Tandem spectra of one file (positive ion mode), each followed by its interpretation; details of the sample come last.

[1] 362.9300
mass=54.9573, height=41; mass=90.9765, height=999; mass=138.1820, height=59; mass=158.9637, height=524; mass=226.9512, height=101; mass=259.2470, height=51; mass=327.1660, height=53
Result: Reads as salt cluster ion (C2H9O10SNa6+). (p = 0.97). Eluted at 11.4 min.

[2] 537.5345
mass=68.0712, height=33; mass=97.8671, height=33; mass=119.9244, height=38; mass=136.8705, height=35; mass=167.8902, height=43; mass=199.9719, height=32; mass=236.0284, height=37; mass=277.0886, height=39; mass=281.2940, height=484 C18H37N2+; mass=282.2782, height=999 C18H36NO+; mass=299.3058, height=317 C18H39N2O+; mass=395.8360, height=45; mass=537.5294, height=47 C34H69N2O2+ (precursor)
Result: [M+H]+ of C34H68N2O2; probably N-[2-(hexadecanoylamino)ethyl]hexadecanamide, CCCCCCCCCCCCCCCC(=O)NCCNC(=O)CCCCCCCCCCCCCCC or a near isomer. Likely class: Fatty Acyls. (p = 0.72). Eluted at 11.6 min.
Candidates for C34H68N2O2 [M+H]+, with the chance of each: 72% N-[2-(hexadecanoylamino)ethyl]hexadecanamide, CCCCCCCCCCCCCCCC(=O)NCCNC(=O)CCCCCCCCCCCCCCC; 4% 2-hexyl-N-[2-(2-hexyldecanoylamino)ethyl]decanamide, CCCCCCCCC(CCCCCC)C(=O)NCCNC(=O)C(CCCCCC)CCCCCCCC; 24% other

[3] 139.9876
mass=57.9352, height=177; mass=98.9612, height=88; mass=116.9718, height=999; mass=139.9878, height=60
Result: Reads as inorganic or metal-containing ion. (p = 0.80). Eluted at 11.7 min.

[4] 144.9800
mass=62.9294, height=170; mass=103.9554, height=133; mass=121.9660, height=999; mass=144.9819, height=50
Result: Reads as inorganic or metal-containing ion. A better scan would help confirm this. (p = 0.71). Eluted at 11.7 min.

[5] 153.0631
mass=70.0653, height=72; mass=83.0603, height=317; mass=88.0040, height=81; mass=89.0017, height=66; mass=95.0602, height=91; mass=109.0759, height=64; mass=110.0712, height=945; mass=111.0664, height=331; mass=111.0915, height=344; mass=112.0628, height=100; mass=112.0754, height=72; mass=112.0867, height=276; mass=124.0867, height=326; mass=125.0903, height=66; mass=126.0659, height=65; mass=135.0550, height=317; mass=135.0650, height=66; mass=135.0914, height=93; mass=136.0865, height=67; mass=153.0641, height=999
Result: Fragments with one fitting formula: 111.0664 C4H7N4+, 83.0603 C4H7N2+, 70.0653 C4H8N+. Eluted at 11.7 min.

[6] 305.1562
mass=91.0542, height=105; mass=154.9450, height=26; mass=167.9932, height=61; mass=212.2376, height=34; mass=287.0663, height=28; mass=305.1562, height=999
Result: Ion formula C12H26NaO7+; adduct and structure open. Another ion of the same compound would help confirm this. Eluted at 11.7 min.

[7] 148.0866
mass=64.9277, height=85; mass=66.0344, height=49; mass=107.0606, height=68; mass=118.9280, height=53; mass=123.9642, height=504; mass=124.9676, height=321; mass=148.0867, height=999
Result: Tentative composition C8H10N3+. Eluted at 11.4 min.

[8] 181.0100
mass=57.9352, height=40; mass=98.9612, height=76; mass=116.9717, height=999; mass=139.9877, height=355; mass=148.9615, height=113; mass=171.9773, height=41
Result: Reads as inorganic or metal-containing ion. (p = 0.80). Eluted at 11.3 min.

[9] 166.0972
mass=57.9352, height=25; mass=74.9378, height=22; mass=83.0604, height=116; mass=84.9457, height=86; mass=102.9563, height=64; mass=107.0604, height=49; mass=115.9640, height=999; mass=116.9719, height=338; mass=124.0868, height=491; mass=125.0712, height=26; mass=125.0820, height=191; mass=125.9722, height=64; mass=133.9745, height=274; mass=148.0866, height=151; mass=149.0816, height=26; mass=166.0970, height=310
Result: Ion formula C8H12N3O+; adduct and structure open. A better scan would help confirm this. Much of the strong signal is not assigned to this ion. Eluted at 11.4 min.

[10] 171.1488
mass=53.0653, height=32; mass=72.0446, height=672 C3H6NO+; mass=83.0856, height=167 C6H11+; mass=89.0709, height=870 C3H9N2O+; mass=116.9719, height=97; mass=169.0379, height=43; mass=171.1491, height=999 C9H19N2O+ (precursor)
Result: C9H19N2O+; most likely C9H18N2O as [M+H]+. No structure assigned. (p = 0.89). Eluted at 11.4 min.
Candidates for C9H18N2O [M+H]+, with the chance of each: 19% 3-Cyclohexyl-1,1-dimethylurea, CN(C)C(=O)NC1CCCCC1; 81% other

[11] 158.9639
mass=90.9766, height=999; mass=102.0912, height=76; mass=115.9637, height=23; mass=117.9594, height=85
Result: Reads as inorganic or metal-containing ion. (p = 0.80). Eluted at 11.4 min.

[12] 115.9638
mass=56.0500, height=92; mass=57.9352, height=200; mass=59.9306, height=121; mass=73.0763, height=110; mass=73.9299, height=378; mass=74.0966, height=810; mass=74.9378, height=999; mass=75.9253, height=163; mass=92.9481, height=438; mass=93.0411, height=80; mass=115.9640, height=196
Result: Reads as inorganic or metal-containing ion. (p = 0.80). Eluted at 11.2 min.

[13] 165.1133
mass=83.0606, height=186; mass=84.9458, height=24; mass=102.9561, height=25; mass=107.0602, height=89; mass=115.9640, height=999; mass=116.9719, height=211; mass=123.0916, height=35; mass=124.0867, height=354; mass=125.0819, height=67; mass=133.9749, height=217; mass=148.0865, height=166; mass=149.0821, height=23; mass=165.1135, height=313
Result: Tentative composition C8H13N4+. A better scan would help confirm this. Much of the strong signal is not assigned to this ion. Eluted at 11.4 min.

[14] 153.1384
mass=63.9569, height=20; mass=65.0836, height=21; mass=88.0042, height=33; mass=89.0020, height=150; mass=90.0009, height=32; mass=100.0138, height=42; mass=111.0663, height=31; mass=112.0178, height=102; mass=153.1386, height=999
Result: Tentative composition C9H17N2+. A better scan would help confirm this. Eluted at 11.4 min.

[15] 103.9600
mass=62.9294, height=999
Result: Reads as inorganic or metal-containing ion. A better scan would help confirm this. (p = 0.78). Eluted at 11.7 min.

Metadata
Source: Mus musculus
Mass spectrometer: Q Exactive
Preparation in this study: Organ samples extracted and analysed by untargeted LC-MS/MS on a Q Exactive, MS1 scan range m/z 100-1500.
Sex: female
Material: lung
Study: ABX 3D Mouse Plates 22-28
Accession: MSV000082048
